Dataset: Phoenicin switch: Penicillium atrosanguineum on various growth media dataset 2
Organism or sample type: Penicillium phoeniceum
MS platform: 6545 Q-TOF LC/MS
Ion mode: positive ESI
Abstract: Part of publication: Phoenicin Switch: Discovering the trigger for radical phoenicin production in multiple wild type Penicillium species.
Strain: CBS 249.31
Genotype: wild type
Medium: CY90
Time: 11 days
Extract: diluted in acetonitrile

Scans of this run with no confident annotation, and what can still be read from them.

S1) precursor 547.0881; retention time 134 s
43.0178 <45>(C2H3O+) 151.0400 <74>(C8H7O3+) 205.0136 <80> 229.0853 <69> 239.0690 <54>(C15H11O3+) 243.0657 <77>(C14H11O4+) 251.0700 <41>(C16H11O3+) 267.0653 <58>(C16H11O4+) 269.0819 <61>(C16H13O4+) 271.0615 <79>(C15H11O5+) 285.0769 <66>(C16H13O5+) 295.0618 <66> 313.0699 <100>(C17H13O6+) 341.0645 <81>(C18H13O7+) 389.0992 <44> 417.0964 <40>(C24H17O7+) 427.0812 <42>(C25H15O7+) 445.0902 <34>(C25H17O8+)
Interpretation: Likely formula C28H18O12 ([M+H]+, ion C28H19O12+). This scan alone may not settle the call. Confidence 0.92.

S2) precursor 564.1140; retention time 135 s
313.0685 <7>(C17H13O6+) 314.0801 <6>(C20H12NO3+) 315.0873 <7>(C17H15O6+) 341.0656 <34>(C18H13O7+) 457.0909 <3> 473.0848 <2> 485.0869 <11>(C27H17O9+) 486.0881 <2> 491.0995 <3> 501.0833 <10>(C27H17O10+) 519.0923 <27>(C27H19O11+) 529.0767 <16>(C28H17O11+) 547.0873 <100>(C28H19O12+) 548.0891 <5> 564.1128 <14>(precursor)
Interpretation: Likely formula C28H18O12 ([M+NH4]+, ion C28H22NO12+). Confidence 0.73.

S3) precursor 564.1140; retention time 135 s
151.0403 <46>(C8H7O3+) 205.0141 <20> 207.0299 <20>(C10H7O5+) 243.0655 <34>(C14H11O4+) 257.0809 <30>(C15H13O4+) 258.0887 <28>(C18H12NO+) 268.0726 <22> 269.0813 <21>(C16H13O4+) 271.0602 <34>(C15H11O5+) 285.0769 <32>(C16H13O5+) 286.0830 <16> 295.0606 <20>(C17H11O5+) 297.0771 <21>(C17H13O5+) 313.0710 <60>(C17H13O6+) 341.0661 <100>(C18H13O7+) 417.0977 <21>(C24H17O7+) 445.0881 <18>(C25H17O8+) 473.0853 <23>(C26H17O9+)
Interpretation: The ion is C28H22NO12+. This scan alone may not settle the call. Confidence 0.94.

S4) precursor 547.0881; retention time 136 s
69.0340 <33>(C4H5O+) 121.0293 <44>(C7H5O2+) 123.0446 <40>(C7H7O2+) 151.0401 <84>(C8H7O3+) 205.0144 <30> 229.0860 <41> 239.0715 <27>(C15H11O3+) 243.0659 <63>(C14H11O4+) 257.0810 <40> 267.0661 <42>(C16H11O4+) 269.0805 <43>(C16H13O4+) 271.0617 <59>(C15H11O5+) 285.0771 <46>(C16H13O5+) 295.0610 <39>(C17H11O5+) 297.0776 <29> 299.0550 <44>(C16H11O6+) 313.0722 <100>(C17H13O6+) 341.0649 <82>(C18H13O7+)
Interpretation: Likely formula C28H18O12 ([M+H]+, ion C28H19O12+). This scan alone may not settle the call. Confidence 0.92.

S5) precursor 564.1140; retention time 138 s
286.0823 <2> 313.0704 <5>(C17H13O6+) 314.0782 <6>(C20H12NO3+) 315.0840 <9>(C17H15O6+) 341.0652 <33>(C18H13O7+) 463.1004 <4> 485.0866 <12>(C27H17O9+) 491.0967 <6>(C26H19O10+) 501.0808 <10>(C27H17O10+) 519.0916 <18>(C27H19O11+) 529.0751 <19>(C28H17O11+) 547.0862 <100>(C28H19O12+) 548.0904 <4> 564.1134 <16>(precursor)
Interpretation: Likely formula C28H18O12 ([M+NH4]+, ion C28H22NO12+). Confidence 0.73.

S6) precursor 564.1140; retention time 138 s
123.0454 <24>(C7H7O2+) 151.0400 <31>(C8H7O3+) 205.0137 <25> 229.0859 <21>(C14H13O3+) 243.0643 <36>(C14H11O4+) 257.0795 <19>(C15H13O4+) 267.0655 <23>(C16H11O4+) 268.0719 <16> 269.0808 <23>(C16H13O4+) 271.0592 <30>(C15H11O5+) 285.0750 <22>(C16H13O5+) 286.0834 <30>(C19H12NO2+) 297.0748 <24>(C17H13O5+) 299.0553 <17>(C16H11O6+) 313.0715 <40>(C17H13O6+) 341.0650 <100>(C18H13O7+) 445.0936 <27>(C25H17O8+) 463.1014 <19>(C25H19O9+)
Interpretation: The ion is C28H22NO12+. This scan alone may not settle the call. Confidence 0.94.

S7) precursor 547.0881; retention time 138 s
123.0448 <63>(C7H7O2+) 151.0398 <74>(C8H7O3+) 205.0138 <53> 215.0703 <44>(C13H11O3+) 229.0866 <41> 241.0863 <29> 243.0659 <59>(C14H11O4+) 257.0799 <41> 267.0658 <30>(C16H11O4+) 269.0821 <35>(C16H13O4+) 271.0616 <55>(C15H11O5+) 285.0768 <73>(C16H13O5+) 295.0612 <37>(C17H11O5+) 299.0562 <39>(C16H11O6+) 313.0691 <86>(C17H13O6+) 341.0657 <100>(C18H13O7+) 417.0969 <38>(C24H17O7+) 445.0898 <29>(C25H17O8+)
Interpretation: Likely formula C28H18O12 ([M+H]+, ion C28H19O12+). This scan alone may not settle the call. Confidence 0.92.

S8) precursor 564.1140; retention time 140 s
271.0622 <2> 313.0720 <6> 314.0769 <6> 315.0840 <14>(C17H15O6+) 341.0643 <36>(C18H13O7+) 359.0595 <2> 369.0561 <3> 473.0840 <5>(C26H17O9+) 485.0853 <16>(C27H17O9+) 491.0955 <9>(C26H19O10+) 501.0825 <16>(C27H17O10+) 502.0896 <2> 519.0915 <25>(C27H19O11+) 529.0766 <22>(C28H17O11+) 547.0872 <100>(C28H19O12+) 548.0861 <9>(C27H18NO12+) 564.1124 <10>(precursor)
Interpretation: Likely formula C28H18O12 ([M+NH4]+, ion C28H22NO12+). Confidence 0.73.

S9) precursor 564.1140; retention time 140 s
69.0339 <31>(C4H5O+) 123.0440 <36>(C7H7O2+) 151.0399 <48>(C8H7O3+) 197.0611 <27>(C13H9O2+) 239.0703 <33>(C15H11O3+) 243.0679 <28> 267.0653 <31>(C16H11O4+) 271.0619 <43> 285.0770 <65>(C16H13O5+) 286.0827 <65> 295.0613 <40>(C17H11O5+) 297.0764 <40>(C17H13O5+) 299.0532 <29>(C16H11O6+) 313.0732 <72> 341.0646 <100>(C18H13O7+) 399.0861 <50>(C24H15O6+) 417.0973 <57>(C24H17O7+) 445.0900 <45>(C25H17O8+)
Interpretation: The ion is C28H22NO12+. This scan alone may not settle the call. Confidence 0.94.

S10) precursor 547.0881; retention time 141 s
43.0180 <33>(C2H3O+) 123.0440 <58>(C7H7O2+) 151.0401 <85>(C8H7O3+) 205.0147 <45> 207.0295 <62>(C10H7O5+) 211.0764 <35>(C14H11O2+) 229.0862 <38> 239.0697 <52>(C15H11O3+) 243.0664 <67>(C14H11O4+) 257.0798 <40> 267.0642 <50>(C16H11O4+) 269.0801 <57>(C16H13O4+) 271.0616 <92>(C15H11O5+) 285.0768 <41>(C16H13O5+) 313.0720 <100>(C17H13O6+) 341.0667 <43>(C18H13O7+) 371.0893 <32>(C23H15O5+) 417.0974 <53>(C24H17O7+)
Interpretation: Likely formula C28H18O12 ([M+H]+, ion C28H19O12+). This scan alone may not settle the call. Confidence 0.92.

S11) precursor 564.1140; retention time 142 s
113.0219 <4> 207.0332 <3> 297.0712 <4> 300.0572 <4> 313.0673 <5>(C17H13O6+) 315.0886 <12> 319.0581 <5>(C19H11O5+) 341.0641 <36>(C18H13O7+) 411.3077 <3> 485.0846 <8>(C27H17O9+) 491.0914 <8>(C26H19O10+) 501.0796 <4>(C27H17O10+) 507.5190 <6> 519.0917 <29>(C27H19O11+) 529.0768 <12>(C28H17O11+) 547.0848 <100>(C28H19O12+) 547.5032 <3> 564.1094 <20>(precursor)
Interpretation: Likely formula C28H18O12 ([M+NH4]+, ion C28H22NO12+). Confidence 0.71.

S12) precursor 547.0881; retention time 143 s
95.0491 <49>(C6H7O+) 123.0455 <100>(C7H7O2+) 149.0251 <54> 151.0402 <40>(C8H7O3+) 213.0903 <43> 215.0719 <56>(C13H11O3+) 225.0539 <63>(C14H9O3+) 243.0647 <39>(C14H11O4+) 271.0622 <52> 283.1147 <51> 285.0779 <50> 294.0705 <42> 295.0611 <46>(C17H11O5+) 299.0523 <51>(C16H11O6+) 313.0695 <50>(C17H13O6+) 341.0653 <55>(C18H13O7+) 399.0833 <46>(C24H15O6+) 414.0739 <39>
Interpretation: Likely formula C28H18O12 ([M+H]+, ion C28H19O12+). This scan alone may not settle the call. Confidence 0.92.

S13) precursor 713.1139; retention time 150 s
69.0325 <4>(C4H5O+) 255.0645 <7>(C15H11O4+) 257.0452 <8>(C14H9O5+) 269.0440 <4>(C15H9O5+) 269.0797 <4>(C16H13O4+) 271.0255 <5> 283.0605 <7>(C16H11O5+) 285.0398 <11>(C15H9O6+) 285.0769 <4>(C16H13O5+) 295.0615 <4>(C17H11O5+) 297.0412 <4> 311.0557 <6>(C17H11O6+) 313.0337 <10>(C16H9O7+) 313.0671 <6> 325.0704 <8>(C18H13O6+) 339.0498 <100>(C18H11O7+) 341.0289 <5>(C17H9O8+) 353.0648 <6>(C19H13O7+)
Interpretation: Ion formula probably C36H25O16+. Confidence 0.73.

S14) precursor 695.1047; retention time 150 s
89.0635 <7> 313.0703 <18>(C17H13O6+) 315.1560 <8> 325.0685 <8>(C18H13O6+) 339.0491 <72>(C18H11O7+) 341.0254 <13> 353.0664 <16> 381.0630 <17> 383.0369 <20> 415.0790 <14> 515.0995 <37>(C28H19O10+) 533.1078 <82> 589.1140 <15>(C34H21O10+) 625.0967 <12>(C33H21O13+) 627.1140 <13> 651.1154 <9>(C35H23O13+) 677.1047 <7> 695.1009 <100>(precursor)
Interpretation: Ion formula probably C36H23O15+. Another ion of the same compound would help confirm this. Confidence 0.69.

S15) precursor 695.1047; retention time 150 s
242.1183 <8> 325.0685 <19>(C18H13O6+) 339.0495 <100>(C18H11O7+) 351.0550 <13> 353.0657 <54>(C19H13O7+) 355.1010 <11> 381.0620 <42> 393.1202 <12> 515.0988 <37>(C28H19O10+) 533.1069 <31> 576.0916 <14> 579.0903 <12>(C32H19O11+) 625.1053 <17> 639.1143 <17>(C34H23O13+) 651.1066 <10>(C35H23O13+) 677.0955 <22>(C36H21O14+) 677.2673 <9> 695.1022 <11>(precursor)
Interpretation: Ion formula probably C36H23O15+. Another ion of the same compound would help confirm this. Confidence 0.68.

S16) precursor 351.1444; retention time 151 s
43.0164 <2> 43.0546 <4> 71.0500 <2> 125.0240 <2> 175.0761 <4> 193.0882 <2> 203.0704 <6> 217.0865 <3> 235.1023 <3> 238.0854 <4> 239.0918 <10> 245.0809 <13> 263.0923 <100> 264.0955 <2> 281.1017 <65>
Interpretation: Reads as metal adduct ion. Confidence 0.57.

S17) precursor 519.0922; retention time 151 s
207.0285 <10>(C10H7O5+) 251.0735 <6> 295.0612 <6>(C17H11O5+) 297.0773 <8>(C17H13O5+) 313.0704 <15>(C17H13O6+) 314.0799 <28> 315.0836 <38> 327.0480 <6>(C17H11O7+) 445.0839 <6> 446.0943 <6> 450.0670 <6> 455.0741 <15>(C26H15O8+) 457.0898 <23>(C26H17O8+) 463.1021 <9>(C25H19O9+) 473.0879 <15>(C26H17O9+) 491.0990 <14>(C26H19O10+) 501.0834 <17>(C27H17O10+) 519.0923 <100>(precursor)
Interpretation: Ion formula probably C27H19O11+. Confidence 0.82.

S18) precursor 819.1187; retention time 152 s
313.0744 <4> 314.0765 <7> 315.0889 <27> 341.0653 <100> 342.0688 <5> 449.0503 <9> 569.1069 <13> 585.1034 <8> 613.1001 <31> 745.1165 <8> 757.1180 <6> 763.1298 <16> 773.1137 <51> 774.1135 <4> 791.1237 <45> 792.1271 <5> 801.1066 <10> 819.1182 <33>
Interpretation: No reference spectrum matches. No formula scored well. Precursor loses H2O to 801.1066, CO to 791.1237, CH2O2 to 773.1137.

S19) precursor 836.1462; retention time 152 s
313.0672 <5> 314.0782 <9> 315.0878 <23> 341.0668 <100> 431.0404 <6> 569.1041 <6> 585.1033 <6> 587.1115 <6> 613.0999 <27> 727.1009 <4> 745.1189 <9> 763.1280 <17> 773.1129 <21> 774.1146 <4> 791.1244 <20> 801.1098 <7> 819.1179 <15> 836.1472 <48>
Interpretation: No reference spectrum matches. No formula scored well. Precursor loses NH3 to 819.1179, CH3NO to 791.1244.

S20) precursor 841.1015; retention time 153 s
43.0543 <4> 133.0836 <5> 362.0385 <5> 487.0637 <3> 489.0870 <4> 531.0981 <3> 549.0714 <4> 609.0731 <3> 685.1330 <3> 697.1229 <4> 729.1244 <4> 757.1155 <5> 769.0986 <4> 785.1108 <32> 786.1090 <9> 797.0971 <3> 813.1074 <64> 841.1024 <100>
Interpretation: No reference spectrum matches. No formula scored well. Precursor loses CO to 813.1074. Fragments with one fitting formula: 43.0543 C3H7+.

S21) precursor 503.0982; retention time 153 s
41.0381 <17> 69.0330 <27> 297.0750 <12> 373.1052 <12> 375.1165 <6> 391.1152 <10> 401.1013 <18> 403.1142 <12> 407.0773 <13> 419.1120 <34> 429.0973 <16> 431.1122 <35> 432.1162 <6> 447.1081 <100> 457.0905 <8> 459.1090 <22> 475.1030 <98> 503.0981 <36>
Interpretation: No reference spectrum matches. Ranked ion formulas (unconfirmed): C27H19O10+ 0.78; C25H20NaO10+ 0.08. Assuming C27H19O10+: peaks explained: 475.1030 C26H19O9+, 459.1090 C26H19O8+, 457.0905 C26H17O8+, 447.1081 C25H19O8+, 431.1122 C25H19O7+, 429.0973 C25H17O7+, 419.1120 C24H19O7+, 407.0773 C22H15O8+, 403.1142 C24H19O6+, 401.1013 C24H17O6+, 373.1052 C23H17O5+, 297.0750 C17H13O5+, 69.0330 C4H5O+, 41.0381 C3H5+. Precursor loses CO to 475.1030, CO2 to 459.1090, C2H2O3 to 429.0973.

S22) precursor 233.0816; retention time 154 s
41.0382 <19>(C3H5+) 67.0550 <22>(C5H7+) 68.9976 <10>(C3HO2+) 77.0378 <58>(C6H5+) 79.0549 <12>(C6H7+) 83.0499 <11>(C5H7O+) 89.0378 <9>(C7H5+) 91.0548 <100>(C7H7+) 103.0531 <15>(C8H7+) 104.0610 <10> 105.0687 <13>(C8H9+) 107.0499 <11>(C7H7O+) 115.0550 <60>(C9H7+) 116.0622 <19> 119.0497 <13>(C8H7O+) 121.0293 <15>(C7H5O2+) 132.0569 <11> 185.0238 <23>
Interpretation: Likely formula C13H12O4 ([M+H]+, ion C13H13O4+). Confidence 0.78.

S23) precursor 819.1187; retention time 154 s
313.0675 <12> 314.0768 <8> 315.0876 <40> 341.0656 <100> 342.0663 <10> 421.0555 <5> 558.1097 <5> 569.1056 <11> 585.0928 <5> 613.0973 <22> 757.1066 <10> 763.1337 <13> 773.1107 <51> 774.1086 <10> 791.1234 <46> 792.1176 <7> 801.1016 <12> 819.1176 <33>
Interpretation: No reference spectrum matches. No formula scored well. Precursor loses H2O to 801.1016, CO to 791.1234, CH2O2 to 773.1107.

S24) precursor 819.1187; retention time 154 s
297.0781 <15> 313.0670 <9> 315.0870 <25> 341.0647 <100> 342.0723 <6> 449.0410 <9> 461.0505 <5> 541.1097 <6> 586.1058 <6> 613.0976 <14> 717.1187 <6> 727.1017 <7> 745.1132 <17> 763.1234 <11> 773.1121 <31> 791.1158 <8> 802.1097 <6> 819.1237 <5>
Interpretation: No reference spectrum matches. No formula scored well. Precursor loses CH2O2 to 773.1121, C2H2O3 to 745.1132.

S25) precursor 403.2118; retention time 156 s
41.0376 <14>(C3H5+) 43.0179 <69>(C2H3O+) 55.0173 <9>(C3H3O+) 77.0391 <20>(C6H5+) 79.0549 <7>(C6H7+) 83.0501 <100>(C5H7O+) 91.0563 <20> 109.0630 <20>(C7H9O+) 119.0866 <13>(C9H11+) 127.0765 <8>(C7H11O2+) 128.0628 <24> 129.0710 <24>(C10H9+) 143.0854 <11>(C11H11+) 149.0966 <11>(C10H13O+) 174.0677 <9> 176.0477 <13> 191.0857 <15>(C15H11+) 207.0812 <12>(C15H11O+)
Interpretation: [M+H]+ of C23H30O6; a weak lead is Citreoviridin 1b, COc1cc(C=CC=CC=CC(C)=CC2(C)OC(C)C(C)(O)C2O)oc(=O)c1C or something close to it. Confidence 0.55.
Ranked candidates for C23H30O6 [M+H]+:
29% Citreoviridin 1b, COc1cc(C=CC=CC=CC(C)=CC2(C)OC(C)C(C)(O)C2O)oc(=O)c1C
17% Citreoviridin, COc1cc(=O)oc(C=CC=CC=CC(C)=CC2(C)OC(C)C(C)(O)C2O)c1C
54% not listed
